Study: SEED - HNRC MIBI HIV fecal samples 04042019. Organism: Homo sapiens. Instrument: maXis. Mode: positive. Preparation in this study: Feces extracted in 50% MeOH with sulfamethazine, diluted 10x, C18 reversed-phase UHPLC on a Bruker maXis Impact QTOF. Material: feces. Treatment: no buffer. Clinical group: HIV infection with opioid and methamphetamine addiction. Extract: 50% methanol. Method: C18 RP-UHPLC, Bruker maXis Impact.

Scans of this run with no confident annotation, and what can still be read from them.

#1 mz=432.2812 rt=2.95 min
133.088	999	C6H13O3+ (piece *CCOCCOCCO)
89.061	798	C4H9O2+ (piece *CCOCCO)
177.113	360	C8H17O4+ (piece *CCOCCOCCOCCO)
415.255	149	C18H39O10+
134.090	64
221.140	55	C10H21O5+ (piece *CCOCCOCCOCCOCCO)
What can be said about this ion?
[M+NH4]+ of C18H38O10, probably Nonaethylene glycol, OCCOCCOCCOCCOCCOCCOCCOCCOCCO. Estimated probability 0.88.
Possible structures for C18H38O10 [M+NH4]+ (probability): Nonaethylene glycol, OCCOCCOCCOCCOCCOCCOCCOCCOCCO, p=0.88 | not listed, p=0.12

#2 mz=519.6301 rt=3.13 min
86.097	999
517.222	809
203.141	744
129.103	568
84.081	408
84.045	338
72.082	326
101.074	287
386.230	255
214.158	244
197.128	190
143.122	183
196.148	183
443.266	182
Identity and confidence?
Low-mass fragments fit 86.097 C5H12N+, 84.081 C5H10N+, 84.045 C4H6NO+, 72.082 C4H10N+. Possible markers: 86.097 (leucine or isoleucine immonium), 84.081 (lysine or pipecolate immonium), 84.045 (glutamate or glutamine fragment).

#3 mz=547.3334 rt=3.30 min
133.087	999	C6H13O3+
89.061	840	C4H9O2+
177.113	267	C8H17O4+
134.091	97
87.045	66	C4H7O2+
What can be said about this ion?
Tentatively dodecaethylene glycol, OCCOCCOCCOCCOCCOCCOCCOCCOCCOCCOCCOCCO (C24H50O13, [M+H]+). Class: Organooxygen compounds. Estimated probability 0.69.
Possible structures for C24H50O13 [M+H]+ (probability): dodecaethylene glycol, OCCOCCOCCOCCOCCOCCOCCOCCOCCOCCOCCOCCO, p=0.69 | not listed, p=0.31

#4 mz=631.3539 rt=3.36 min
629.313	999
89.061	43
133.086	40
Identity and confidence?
Ion formula probably C28H55O15+. This scan alone may not settle the call. Some main peaks are unassigned, so the spectrum may be mixed.

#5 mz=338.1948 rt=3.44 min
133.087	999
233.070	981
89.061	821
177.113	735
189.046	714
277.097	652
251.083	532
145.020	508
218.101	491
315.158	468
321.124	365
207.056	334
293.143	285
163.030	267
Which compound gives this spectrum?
Low-mass fragments fit 89.061 C4H9O2+. Possible markers: 89.061 (polyethylene glycol unit).

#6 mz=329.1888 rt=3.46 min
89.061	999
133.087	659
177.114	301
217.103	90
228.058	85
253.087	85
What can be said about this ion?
Low-mass fragments fit 89.061 C4H9O2+. Possible markers: 89.061 (polyethylene glycol unit). Tentative formulas, best first: C17H30O4P+, score 0.15.

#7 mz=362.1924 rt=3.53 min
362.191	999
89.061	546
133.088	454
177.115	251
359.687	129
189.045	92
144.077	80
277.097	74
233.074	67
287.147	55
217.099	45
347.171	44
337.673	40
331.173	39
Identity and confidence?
Low-mass fragments fit 89.061 C4H9O2+. Possible markers: 89.061 (polyethylene glycol unit).

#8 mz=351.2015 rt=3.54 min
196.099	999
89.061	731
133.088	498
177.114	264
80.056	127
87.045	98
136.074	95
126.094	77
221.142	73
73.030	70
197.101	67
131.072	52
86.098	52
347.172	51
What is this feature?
Low-mass fragments fit 126.094 C7H12NO+, 89.061 C4H9O2+, 87.045 C4H7O2+, 86.098 C5H12N+, 73.030 C3H5O2+. Possible markers: 89.061 (polyethylene glycol unit).

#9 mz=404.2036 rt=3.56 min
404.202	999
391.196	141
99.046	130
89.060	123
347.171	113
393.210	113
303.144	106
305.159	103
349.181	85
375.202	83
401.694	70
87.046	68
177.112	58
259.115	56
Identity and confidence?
Low-mass fragments fit 89.060 C4H9O2+, 87.046 C4H7O2+. Possible markers: 89.060 (polyethylene glycol unit).

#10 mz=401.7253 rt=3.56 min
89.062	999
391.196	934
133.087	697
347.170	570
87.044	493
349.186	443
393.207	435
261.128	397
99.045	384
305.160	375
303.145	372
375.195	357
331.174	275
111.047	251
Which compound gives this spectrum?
Low-mass fragments fit 87.044 C4H7O2+.

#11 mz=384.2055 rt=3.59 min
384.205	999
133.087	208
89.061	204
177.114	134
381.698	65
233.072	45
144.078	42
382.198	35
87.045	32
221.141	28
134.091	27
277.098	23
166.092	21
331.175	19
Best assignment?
Low-mass fragments fit 89.061 C4H9O2+, 87.045 C4H7O2+. Possible markers: 89.061 (polyethylene glycol unit).

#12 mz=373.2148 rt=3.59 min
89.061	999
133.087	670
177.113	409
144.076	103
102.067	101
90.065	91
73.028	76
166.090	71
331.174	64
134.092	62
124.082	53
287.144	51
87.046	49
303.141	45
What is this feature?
Likely magnesium adduct ion: MgC17H35NO4S+. Estimated probability 0.54.

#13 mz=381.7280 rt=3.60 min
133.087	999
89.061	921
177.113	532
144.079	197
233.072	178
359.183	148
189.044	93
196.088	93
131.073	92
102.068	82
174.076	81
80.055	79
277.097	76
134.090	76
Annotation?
Low-mass fragments fit 89.061 C4H9O2+. Possible markers: 89.061 (polyethylene glycol unit).

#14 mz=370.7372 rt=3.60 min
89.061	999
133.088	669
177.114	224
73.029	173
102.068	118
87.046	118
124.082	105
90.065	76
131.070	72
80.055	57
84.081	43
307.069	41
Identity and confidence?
Low-mass fragments fit 89.061 C4H9O2+, 87.046 C4H7O2+, 73.029 C3H5O2+. Possible markers: 89.061 (polyethylene glycol unit).

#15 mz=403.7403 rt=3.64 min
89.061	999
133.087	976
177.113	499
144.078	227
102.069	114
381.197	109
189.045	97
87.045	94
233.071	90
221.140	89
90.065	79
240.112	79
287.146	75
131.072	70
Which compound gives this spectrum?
Low-mass fragments fit 89.061 C4H9O2+, 87.045 C4H7O2+. Possible markers: 89.061 (polyethylene glycol unit).

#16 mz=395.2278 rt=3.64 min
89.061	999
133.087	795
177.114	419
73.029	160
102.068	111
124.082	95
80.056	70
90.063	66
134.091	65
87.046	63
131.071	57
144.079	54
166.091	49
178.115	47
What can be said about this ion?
Likely magnesium adduct ion: MgC18H33N3O5+. Estimated probability 0.52.

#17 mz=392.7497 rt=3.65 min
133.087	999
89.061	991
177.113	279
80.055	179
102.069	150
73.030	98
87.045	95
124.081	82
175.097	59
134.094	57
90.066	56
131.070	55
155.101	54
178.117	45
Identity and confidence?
Low-mass fragments fit 89.061 C4H9O2+, 87.045 C4H7O2+, 73.030 C3H5O2+. Possible markers: 89.061 (polyethylene glycol unit).

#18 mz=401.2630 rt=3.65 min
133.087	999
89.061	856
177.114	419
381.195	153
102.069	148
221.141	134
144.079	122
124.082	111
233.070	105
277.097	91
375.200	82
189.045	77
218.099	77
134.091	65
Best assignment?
Low-mass fragments fit 89.061 C4H9O2+. Possible markers: 89.061 (polyethylene glycol unit).

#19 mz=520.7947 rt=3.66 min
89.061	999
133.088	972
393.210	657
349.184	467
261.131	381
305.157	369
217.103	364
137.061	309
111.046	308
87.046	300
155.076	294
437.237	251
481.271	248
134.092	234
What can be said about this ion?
Low-mass fragments fit 89.061 C4H9O2+, 87.046 C4H7O2+. Possible markers: 89.061 (polyethylene glycol unit).

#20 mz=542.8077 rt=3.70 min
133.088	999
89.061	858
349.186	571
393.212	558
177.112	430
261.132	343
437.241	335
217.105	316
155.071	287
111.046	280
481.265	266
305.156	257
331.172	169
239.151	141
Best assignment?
Low-mass fragments fit 89.061 C4H9O2+. Possible markers: 89.061 (polyethylene glycol unit).

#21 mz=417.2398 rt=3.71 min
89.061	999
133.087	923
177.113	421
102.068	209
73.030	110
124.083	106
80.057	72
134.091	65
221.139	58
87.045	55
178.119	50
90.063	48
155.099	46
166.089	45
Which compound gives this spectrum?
Likely magnesium adduct ion: MgC13H37N4O9+. Estimated probability 0.59.

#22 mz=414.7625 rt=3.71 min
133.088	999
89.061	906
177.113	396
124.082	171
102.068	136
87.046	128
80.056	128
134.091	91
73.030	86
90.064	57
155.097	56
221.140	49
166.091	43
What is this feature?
Low-mass fragments fit 89.061 C4H9O2+, 87.046 C4H7O2+, 73.030 C3H5O2+. Possible markers: 89.061 (polyethylene glycol unit).

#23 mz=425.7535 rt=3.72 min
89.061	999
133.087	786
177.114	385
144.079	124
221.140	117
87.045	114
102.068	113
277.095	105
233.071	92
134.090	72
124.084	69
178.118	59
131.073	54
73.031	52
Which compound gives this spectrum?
Low-mass fragments fit 89.061 C4H9O2+, 87.045 C4H7O2+. Possible markers: 89.061 (polyethylene glycol unit).

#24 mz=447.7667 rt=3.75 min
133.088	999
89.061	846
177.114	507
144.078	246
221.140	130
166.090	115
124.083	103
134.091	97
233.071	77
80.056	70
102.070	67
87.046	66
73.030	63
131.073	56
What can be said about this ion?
Low-mass fragments fit 89.061 C4H9O2+, 87.046 C4H7O2+, 73.030 C3H5O2+. Possible markers: 89.061 (polyethylene glycol unit).

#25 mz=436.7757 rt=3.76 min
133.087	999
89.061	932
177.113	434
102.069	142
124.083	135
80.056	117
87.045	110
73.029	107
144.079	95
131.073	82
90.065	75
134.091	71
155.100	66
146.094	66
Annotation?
Low-mass fragments fit 89.061 C4H9O2+, 87.045 C4H7O2+, 73.029 C3H5O2+. Possible markers: 89.061 (polyethylene glycol unit).

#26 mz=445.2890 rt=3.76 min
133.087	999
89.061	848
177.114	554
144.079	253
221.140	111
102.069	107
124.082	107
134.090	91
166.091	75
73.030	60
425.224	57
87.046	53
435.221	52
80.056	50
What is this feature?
Low-mass fragments fit 89.061 C4H9O2+, 87.046 C4H7O2+, 73.030 C3H5O2+. Possible markers: 89.061 (polyethylene glycol unit).

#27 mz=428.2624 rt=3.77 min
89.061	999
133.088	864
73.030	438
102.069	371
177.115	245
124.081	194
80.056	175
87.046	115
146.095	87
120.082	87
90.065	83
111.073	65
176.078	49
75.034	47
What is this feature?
Low-mass fragments fit 120.082 C8H10N+, 89.061 C4H9O2+, 87.046 C4H7O2+, 73.030 C3H5O2+. Possible markers: 89.061 (polyethylene glycol unit).

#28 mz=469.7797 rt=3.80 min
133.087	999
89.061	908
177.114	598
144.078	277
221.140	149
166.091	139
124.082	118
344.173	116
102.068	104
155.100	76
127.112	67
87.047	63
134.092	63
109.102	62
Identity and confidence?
Low-mass fragments fit 109.102 C8H13+, 89.061 C4H9O2+. Possible markers: 89.061 (polyethylene glycol unit).

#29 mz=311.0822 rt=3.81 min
156.078	999	C6H10N3O2+ (piece *Nc1cc(OC)nc(OC)n1)
108.046	383	C6H6NO+
156.013	346	C6H6NO2S+ (piece *S(=O)(=O)c1ccc(N)cc1)
92.051	167	C6H6N+ (piece *c1ccc(N)cc1)
311.082	148	C12H15N4O4S+ (precursor)
218.024	128	C6H8N3O4S+ (piece *S(=O)(=O)Nc1cc(OC)nc(OC)n1)
245.104	104	C12H13N4O2+
154.062	90	C6H8N3O2+ (piece *Nc1cc(OC)nc(OC)n1)
173.061	72
155.070	66
157.081	63
127.052	46	C5H7N2O2+
141.055	43	C7H9O3+
Identity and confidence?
[M+H]+ of C12H14N4O4S, probably Sulfadimethoxine, COc1cc(NS(=O)(=O)c2ccc(N)cc2)nc(OC)n1. Class: Benzene and substituted derivatives. Estimated probability 0.79.
Possible structures for C12H14N4O4S [M+H]+ (probability): Sulfadimethoxine, COc1cc(NS(=O)(=O)c2ccc(N)cc2)nc(OC)n1, p=0.79 | sulphamoprine, COc1cc(OC)nc(NS(=O)(=O)c2ccc(N)cc2)n1, p=0.09 | Sulfadoxine, COc1ncnc(NS(=O)(=O)c2ccc(N)cc2)c1OC, p=0.05 | not listed, p=0.07
